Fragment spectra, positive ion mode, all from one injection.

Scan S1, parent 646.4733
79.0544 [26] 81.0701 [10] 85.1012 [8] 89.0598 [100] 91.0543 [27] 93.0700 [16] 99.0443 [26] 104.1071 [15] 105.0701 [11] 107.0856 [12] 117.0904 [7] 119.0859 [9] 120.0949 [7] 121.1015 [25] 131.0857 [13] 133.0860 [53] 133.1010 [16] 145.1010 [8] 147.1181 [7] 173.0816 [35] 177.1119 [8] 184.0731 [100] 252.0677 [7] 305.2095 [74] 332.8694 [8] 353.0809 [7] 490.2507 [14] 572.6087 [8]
Fragments with one fitting formula: 133.1010 C10H13+, 133.0860 C6H13O3+, 131.0857 C10H11+, 121.1015 C9H13+, 119.0859 C9H11+, 107.0856 C8H11+, 105.0701 C8H9+, 104.1071 C5H14NO+, 99.0443 C5H7O2+, 93.0700 C7H9+, 91.0543 C7H7+, 89.0598 C4H9O2+, 85.1012 C6H13+, 81.0701 C6H9+, 79.0544 C6H7+. Commonly read as 133.0860 (polyethylene glycol unit), 91.0543 (benzyl or tropylium), 89.0598 (polyethylene glycol unit), though other structures fit. Eluted at 10.0 min.

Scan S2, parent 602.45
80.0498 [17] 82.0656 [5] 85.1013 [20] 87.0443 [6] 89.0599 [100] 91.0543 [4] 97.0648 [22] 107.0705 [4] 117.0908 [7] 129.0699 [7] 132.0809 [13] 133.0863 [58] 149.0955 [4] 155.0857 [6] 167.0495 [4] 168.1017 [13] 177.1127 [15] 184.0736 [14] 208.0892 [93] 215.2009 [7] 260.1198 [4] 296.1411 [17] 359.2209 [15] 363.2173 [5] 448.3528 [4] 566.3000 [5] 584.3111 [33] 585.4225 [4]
Fragments with one fitting formula: 155.0857 C12H11+, 133.0863 C6H13O3+, 132.0809 C9H10N+, 129.0699 C10H9+, 117.0908 C6H13O2+, 97.0648 C6H9O+, 89.0599 C4H9O2+, 87.0443 C4H7O2+, 85.1013 C6H13+, 82.0656 C5H8N+, 80.0498 C5H6N+. Commonly read as 133.0863 (polyethylene glycol unit), 89.0599 (polyethylene glycol unit), though other structures fit. Eluted at 10.0 min.

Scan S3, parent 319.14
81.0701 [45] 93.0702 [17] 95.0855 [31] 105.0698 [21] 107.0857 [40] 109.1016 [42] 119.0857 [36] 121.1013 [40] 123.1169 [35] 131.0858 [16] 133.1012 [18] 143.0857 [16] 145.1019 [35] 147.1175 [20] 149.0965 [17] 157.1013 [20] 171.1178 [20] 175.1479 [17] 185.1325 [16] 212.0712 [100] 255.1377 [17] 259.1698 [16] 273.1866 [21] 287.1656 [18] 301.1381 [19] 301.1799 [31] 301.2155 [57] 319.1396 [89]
Fragments with one fitting formula: 149.0965 C10H13O+, 143.0857 C11H11+, 133.1012 C10H13+, 131.0858 C10H11+, 123.1169 C9H15+, 121.1013 C9H13+, 119.0857 C9H11+, 109.1016 C8H13+, 107.0857 C8H11+, 105.0698 C8H9+, 95.0855 C7H11+, 93.0702 C7H9+, 81.0701 C6H9+. Eluted at 10.2 min.

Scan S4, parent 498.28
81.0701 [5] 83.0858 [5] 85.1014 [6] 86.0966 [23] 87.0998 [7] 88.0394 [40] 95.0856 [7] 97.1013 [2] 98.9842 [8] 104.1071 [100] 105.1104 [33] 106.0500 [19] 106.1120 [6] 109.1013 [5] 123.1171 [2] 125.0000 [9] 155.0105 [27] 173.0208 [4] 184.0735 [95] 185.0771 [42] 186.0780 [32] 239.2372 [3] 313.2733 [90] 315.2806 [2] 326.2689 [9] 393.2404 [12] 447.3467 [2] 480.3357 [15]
Fragments with one fitting formula: 106.0500 C3H8NO3+, 104.1071 C5H14NO+, 95.0856 C7H11+, 88.0394 C3H6NO2+, 86.0966 C5H12N+, 85.1014 C6H13+, 81.0701 C6H9+. Commonly read as 104.1071 (choline), though other structures fit. Eluted at 10.2 min.

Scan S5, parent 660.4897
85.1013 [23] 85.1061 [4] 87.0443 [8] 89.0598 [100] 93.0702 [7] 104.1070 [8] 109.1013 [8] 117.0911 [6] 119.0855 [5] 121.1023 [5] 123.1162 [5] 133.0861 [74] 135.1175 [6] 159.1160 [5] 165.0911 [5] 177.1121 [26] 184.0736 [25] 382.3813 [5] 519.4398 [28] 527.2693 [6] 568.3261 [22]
Fragments with one fitting formula: 135.1175 C10H15+, 133.0861 C6H13O3+, 119.0855 C9H11+, 117.0911 C6H13O2+, 109.1013 C8H13+, 104.1070 C5H14NO+, 93.0702 C7H9+, 89.0598 C4H9O2+, 87.0443 C4H7O2+, 85.1013 C6H13+. Commonly read as 133.0861 (polyethylene glycol unit), 89.0598 (polyethylene glycol unit), though other structures fit. Eluted at 10.3 min.

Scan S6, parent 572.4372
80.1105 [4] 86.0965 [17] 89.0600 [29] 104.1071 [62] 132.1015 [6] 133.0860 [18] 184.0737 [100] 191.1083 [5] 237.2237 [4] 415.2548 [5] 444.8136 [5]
Fragments with one fitting formula: 133.0860 C6H13O3+, 104.1071 C5H14NO+, 89.0600 C4H9O2+, 86.0965 C5H12N+. Commonly read as 133.0860 (polyethylene glycol unit), 104.1071 (choline), 89.0600 (polyethylene glycol unit), though other structures fit. Eluted at 10.3 min.

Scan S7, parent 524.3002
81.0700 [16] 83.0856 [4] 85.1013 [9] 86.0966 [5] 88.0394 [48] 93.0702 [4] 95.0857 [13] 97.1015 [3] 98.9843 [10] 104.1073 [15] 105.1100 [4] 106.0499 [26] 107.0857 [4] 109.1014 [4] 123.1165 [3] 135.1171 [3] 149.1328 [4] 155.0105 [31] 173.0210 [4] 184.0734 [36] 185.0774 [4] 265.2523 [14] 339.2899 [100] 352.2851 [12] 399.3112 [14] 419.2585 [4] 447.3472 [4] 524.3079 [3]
Fragments with one fitting formula: 106.0499 C3H8NO3+, 104.1073 C5H14NO+, 95.0857 C7H11+, 88.0394 C3H6NO2+, 86.0966 C5H12N+, 85.1013 C6H13+, 81.0700 C6H9+. Commonly read as 104.1073 (choline), though other structures fit. Eluted at 10.4 min.

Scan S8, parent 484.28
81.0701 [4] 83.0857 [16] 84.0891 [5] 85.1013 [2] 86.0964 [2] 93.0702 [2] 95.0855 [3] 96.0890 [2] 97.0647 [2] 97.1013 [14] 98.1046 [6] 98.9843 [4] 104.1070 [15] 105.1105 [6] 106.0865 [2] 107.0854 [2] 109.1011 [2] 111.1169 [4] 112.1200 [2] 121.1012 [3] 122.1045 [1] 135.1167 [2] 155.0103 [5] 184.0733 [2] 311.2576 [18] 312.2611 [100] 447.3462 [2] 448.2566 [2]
Fragments with one fitting formula: 104.1070 C5H14NO+, 97.1013 C7H13+, 83.0857 C6H11+. Eluted at 10.4 min.

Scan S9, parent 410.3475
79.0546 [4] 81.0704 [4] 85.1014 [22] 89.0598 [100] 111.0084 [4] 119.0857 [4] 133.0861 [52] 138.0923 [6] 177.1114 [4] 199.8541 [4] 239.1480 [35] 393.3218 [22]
Fragments with one fitting formula: 133.0861 C6H13O3+, 89.0598 C4H9O2+, 85.1014 C6H13+. Commonly read as 133.0861 (polyethylene glycol unit), 89.0598 (polyethylene glycol unit), though other structures fit. Eluted at 10.7 min.

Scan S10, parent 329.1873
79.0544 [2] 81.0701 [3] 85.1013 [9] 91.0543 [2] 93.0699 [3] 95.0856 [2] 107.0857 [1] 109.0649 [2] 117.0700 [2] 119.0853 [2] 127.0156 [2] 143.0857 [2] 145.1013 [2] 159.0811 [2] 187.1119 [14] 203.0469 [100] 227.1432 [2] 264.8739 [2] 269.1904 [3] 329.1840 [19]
Fragments with one fitting formula: 85.1013 C6H13+. Eluted at 10.8 min.

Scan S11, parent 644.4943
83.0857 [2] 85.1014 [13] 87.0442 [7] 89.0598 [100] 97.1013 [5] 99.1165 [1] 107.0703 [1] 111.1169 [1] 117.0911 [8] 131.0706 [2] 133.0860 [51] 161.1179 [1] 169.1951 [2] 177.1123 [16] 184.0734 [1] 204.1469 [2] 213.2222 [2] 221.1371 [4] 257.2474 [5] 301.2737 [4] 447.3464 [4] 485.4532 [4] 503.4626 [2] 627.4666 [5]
Fragments with one fitting formula: 133.0860 C6H13O3+, 117.0911 C6H13O2+, 97.1013 C7H13+, 89.0598 C4H9O2+, 87.0442 C4H7O2+, 85.1014 C6H13+. Commonly read as 133.0860 (polyethylene glycol unit), 89.0598 (polyethylene glycol unit), though other structures fit. Eluted at 10.8 min.

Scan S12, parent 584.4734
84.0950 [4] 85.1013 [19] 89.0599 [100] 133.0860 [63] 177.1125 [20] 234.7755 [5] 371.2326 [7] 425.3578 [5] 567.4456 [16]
Fragments with one fitting formula: 133.0860 C6H13O3+, 89.0599 C4H9O2+, 85.1013 C6H13+. Commonly read as 133.0860 (polyethylene glycol unit), 89.0599 (polyethylene glycol unit), though other structures fit. Eluted at 11.3 min.

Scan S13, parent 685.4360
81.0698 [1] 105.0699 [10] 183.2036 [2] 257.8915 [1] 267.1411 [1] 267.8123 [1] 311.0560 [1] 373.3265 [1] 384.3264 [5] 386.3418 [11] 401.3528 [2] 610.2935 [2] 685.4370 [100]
Fragments with one fitting formula: 105.0699 C8H9+, 81.0698 C6H9+. Eluted at 11.4 min.

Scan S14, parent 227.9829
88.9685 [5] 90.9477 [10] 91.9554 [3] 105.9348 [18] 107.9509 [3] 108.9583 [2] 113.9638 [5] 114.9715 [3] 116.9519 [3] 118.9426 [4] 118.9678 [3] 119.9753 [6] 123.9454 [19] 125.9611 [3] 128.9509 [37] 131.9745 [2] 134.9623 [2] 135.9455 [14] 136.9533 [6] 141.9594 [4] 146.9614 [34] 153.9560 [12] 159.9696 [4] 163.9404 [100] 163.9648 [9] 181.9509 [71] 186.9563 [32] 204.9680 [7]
Reads as inorganic or metal-containing ion. Eluted at 13.3 min.

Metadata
Source given for the study: environmental samples
MS platform: Q Exactive
Preparation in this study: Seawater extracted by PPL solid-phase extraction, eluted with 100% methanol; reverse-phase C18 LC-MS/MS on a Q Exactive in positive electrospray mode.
This injection: extract: PPL solid-phase extraction, methanol elution; method: C18 reverse phase, positive ESI, Q Exactive; material: seawater dissolved organic matter
Study: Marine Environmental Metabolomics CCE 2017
